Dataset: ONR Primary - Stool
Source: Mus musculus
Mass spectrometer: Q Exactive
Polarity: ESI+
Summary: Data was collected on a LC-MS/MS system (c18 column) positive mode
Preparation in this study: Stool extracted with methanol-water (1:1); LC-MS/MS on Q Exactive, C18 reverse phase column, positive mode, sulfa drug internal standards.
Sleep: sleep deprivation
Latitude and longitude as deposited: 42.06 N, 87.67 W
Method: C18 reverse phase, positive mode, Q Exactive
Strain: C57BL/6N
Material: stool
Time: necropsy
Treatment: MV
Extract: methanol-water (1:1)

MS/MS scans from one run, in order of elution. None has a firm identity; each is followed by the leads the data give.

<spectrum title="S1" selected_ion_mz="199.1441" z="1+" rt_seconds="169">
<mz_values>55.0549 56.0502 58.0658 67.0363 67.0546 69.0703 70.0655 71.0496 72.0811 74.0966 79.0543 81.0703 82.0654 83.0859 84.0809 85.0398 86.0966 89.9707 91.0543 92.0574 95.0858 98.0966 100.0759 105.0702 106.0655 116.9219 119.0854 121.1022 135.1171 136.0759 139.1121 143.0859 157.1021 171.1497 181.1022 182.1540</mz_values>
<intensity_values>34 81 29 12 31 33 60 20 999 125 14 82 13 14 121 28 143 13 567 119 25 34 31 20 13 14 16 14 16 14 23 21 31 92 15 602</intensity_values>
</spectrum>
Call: Best ion formula, uncertain: C10H19N2O2+.

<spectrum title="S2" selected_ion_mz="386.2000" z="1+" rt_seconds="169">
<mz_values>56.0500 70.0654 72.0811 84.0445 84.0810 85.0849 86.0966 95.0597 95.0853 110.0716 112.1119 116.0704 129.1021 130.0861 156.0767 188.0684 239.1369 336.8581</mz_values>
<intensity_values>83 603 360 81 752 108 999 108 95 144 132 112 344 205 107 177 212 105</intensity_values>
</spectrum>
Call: Fragments with one fitting formula: 130.0861 C6H12NO2+, 129.1021 C6H13N2O+, 116.0704 C5H10NO2+, 112.1119 C7H14N+, 86.0966 C5H12N+, 84.0810 C5H10N+, 72.0811 C4H10N+, 70.0654 C4H8N+. Often a marker: 86.0966 (leucine or isoleucine immonium), 84.0810 (lysine or pipecolate immonium), 70.0654 (proline immonium); isomers are possible. No confident formula. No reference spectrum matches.

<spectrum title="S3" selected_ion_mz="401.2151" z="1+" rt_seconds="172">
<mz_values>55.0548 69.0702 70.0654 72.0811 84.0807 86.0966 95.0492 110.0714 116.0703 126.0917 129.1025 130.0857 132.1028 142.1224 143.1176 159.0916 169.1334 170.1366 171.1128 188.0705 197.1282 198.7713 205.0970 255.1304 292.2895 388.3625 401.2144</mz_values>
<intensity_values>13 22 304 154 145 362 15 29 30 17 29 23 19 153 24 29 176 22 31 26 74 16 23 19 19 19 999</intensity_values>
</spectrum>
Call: Fragments with one fitting formula: 171.1128 C8H15N2O2+, 159.0916 C10H11N2+, 129.1025 C6H13N2O+, 116.0703 C5H10NO2+, 86.0966 C5H12N+, 84.0807 C5H10N+, 72.0811 C4H10N+, 70.0654 C4H8N+. Often a marker: 86.0966 (leucine or isoleucine immonium), 84.0807 (lysine or pipecolate immonium), 70.0654 (proline immonium); isomers are possible. No confident formula. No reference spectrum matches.

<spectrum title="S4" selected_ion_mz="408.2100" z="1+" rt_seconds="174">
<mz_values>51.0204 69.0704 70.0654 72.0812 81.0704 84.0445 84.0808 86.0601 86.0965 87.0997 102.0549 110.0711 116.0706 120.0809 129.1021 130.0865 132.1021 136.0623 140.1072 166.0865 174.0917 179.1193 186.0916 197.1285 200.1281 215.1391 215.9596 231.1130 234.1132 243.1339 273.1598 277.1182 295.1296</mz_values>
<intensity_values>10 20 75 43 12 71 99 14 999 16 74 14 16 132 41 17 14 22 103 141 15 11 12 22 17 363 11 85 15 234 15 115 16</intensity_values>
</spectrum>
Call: [M+H]+ of C20H29N3O6; a weak lead is Ile-Glu-Phe, CCC(C)C(N)C(=O)NC(CCC(=O)O)C(=O)NC(Cc1ccccc1)C(=O)O or something close to it.
Ranked candidates for C20H29N3O6 [M+H]+: Ile-Glu-Phe, CCC(C)C(N)C(=O)NC(CCC(=O)O)C(=O)NC(Cc1ccccc1)C(=O)O: 34%; Leu-Glu-Phe, CC(C)CC(N)C(=O)NC(CCC(=O)O)C(=O)NC(Cc1ccccc1)C(=O)O: 9%; Glu-Ile-Phe, CCC(C)C(NC(=O)C(N)CCC(=O)O)C(=O)NC(Cc1ccccc1)C(=O)O: 4%; other: 53%

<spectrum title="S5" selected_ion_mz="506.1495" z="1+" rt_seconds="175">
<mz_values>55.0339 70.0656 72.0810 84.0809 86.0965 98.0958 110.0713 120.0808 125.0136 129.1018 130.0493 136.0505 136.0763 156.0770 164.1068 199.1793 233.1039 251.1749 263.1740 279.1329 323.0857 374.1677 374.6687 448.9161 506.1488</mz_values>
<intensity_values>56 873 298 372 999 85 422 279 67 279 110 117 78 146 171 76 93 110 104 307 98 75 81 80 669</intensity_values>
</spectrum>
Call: Fragments with one fitting formula: 130.0493 C5H8NO3+, 120.0808 C8H10N+, 110.0713 C5H8N3+, 98.0958 C6H12N+, 86.0965 C5H12N+, 84.0809 C5H10N+, 72.0810 C4H10N+, 70.0656 C4H8N+. Often a marker: 120.0808 (phenylalanine immonium), 110.0713 (histidine immonium), 86.0965 (leucine or isoleucine immonium); isomers are possible. No confident formula. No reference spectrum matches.

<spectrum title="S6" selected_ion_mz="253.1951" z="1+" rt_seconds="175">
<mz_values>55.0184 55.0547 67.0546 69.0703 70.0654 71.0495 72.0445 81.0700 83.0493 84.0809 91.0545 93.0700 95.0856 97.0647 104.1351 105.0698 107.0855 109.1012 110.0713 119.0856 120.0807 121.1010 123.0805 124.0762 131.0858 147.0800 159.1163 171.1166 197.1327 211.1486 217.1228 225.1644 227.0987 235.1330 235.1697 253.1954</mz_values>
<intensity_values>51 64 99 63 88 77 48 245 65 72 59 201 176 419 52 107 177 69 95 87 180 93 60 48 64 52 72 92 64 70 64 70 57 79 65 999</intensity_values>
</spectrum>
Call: Neutral losses: C2H4 to 225.1644, C3H6 to 211.1486, C4H8 to 197.1327. Fragments with one fitting formula: 171.1166 C13H15+, 121.1010 C9H13+, 107.0855 C8H11+, 105.0698 C8H9+, 95.0856 C7H11+, 93.0700 C7H9+, 81.0700 C6H9+, 67.0546 C5H7+. No confident formula. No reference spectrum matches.

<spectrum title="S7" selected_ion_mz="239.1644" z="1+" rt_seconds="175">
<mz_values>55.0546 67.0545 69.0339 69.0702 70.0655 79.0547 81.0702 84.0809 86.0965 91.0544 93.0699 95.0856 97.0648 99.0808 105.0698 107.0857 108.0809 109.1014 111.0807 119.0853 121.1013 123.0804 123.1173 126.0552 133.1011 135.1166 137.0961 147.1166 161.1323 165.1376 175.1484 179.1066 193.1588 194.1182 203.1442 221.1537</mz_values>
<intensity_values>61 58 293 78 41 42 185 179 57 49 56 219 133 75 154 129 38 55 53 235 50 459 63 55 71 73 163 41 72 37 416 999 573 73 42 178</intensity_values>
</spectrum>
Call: Neutral losses: H2O to 221.1537, CH2O2 to 193.1588, CH2O2 + H2O to 175.1484. Fragments with one fitting formula: 137.0961 C9H13O+, 123.0804 C8H11O+, 119.0853 C9H11+, 105.0698 C8H9+, 97.0648 C6H9O+, 95.0856 C7H11+, 81.0702 C6H9+, 69.0339 C4H5O+. No confident formula. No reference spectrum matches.

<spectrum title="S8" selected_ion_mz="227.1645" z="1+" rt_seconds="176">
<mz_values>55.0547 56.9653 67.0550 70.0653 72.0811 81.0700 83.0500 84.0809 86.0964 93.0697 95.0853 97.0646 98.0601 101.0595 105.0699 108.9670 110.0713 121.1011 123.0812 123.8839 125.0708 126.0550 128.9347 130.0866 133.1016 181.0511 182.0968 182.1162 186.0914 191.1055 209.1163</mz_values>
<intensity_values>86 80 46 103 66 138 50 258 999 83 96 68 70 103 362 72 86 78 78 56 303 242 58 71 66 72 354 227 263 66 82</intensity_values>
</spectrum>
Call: Fragments with one fitting formula: 121.1011 C9H13+, 97.0646 C6H9O+, 95.0853 C7H11+, 93.0697 C7H9+, 81.0700 C6H9+, 55.0547 C4H7+. No confident formula. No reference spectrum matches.
